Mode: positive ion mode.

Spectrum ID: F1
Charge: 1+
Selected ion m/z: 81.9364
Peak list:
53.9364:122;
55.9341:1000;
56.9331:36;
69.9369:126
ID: Reads as inorganic or metal-containing ion. Observed at 0.1 min.

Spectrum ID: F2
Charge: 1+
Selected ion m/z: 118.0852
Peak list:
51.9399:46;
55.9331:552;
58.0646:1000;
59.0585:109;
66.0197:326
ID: Ion formula probably C5H12NO2+. Observed at 0.1 min.
Assigned peaks: 58.0646 C3H8N+ (loss of C2H4O2)

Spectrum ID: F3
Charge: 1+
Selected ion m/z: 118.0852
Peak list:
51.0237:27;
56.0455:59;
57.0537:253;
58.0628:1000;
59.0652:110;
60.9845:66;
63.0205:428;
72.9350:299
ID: Ion formula C5H12NO2+; adduct and structure open. A better scan would help confirm this. Much of the strong signal is not assigned to this ion. Observed at 0.2 min.

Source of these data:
Source: Antarctic bacteria
MS platform: Agilent QTOF
Study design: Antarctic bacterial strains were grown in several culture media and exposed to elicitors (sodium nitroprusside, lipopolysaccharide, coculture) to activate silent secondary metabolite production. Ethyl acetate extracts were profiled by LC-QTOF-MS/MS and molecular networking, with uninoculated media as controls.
This injection: medium: IMA
Project: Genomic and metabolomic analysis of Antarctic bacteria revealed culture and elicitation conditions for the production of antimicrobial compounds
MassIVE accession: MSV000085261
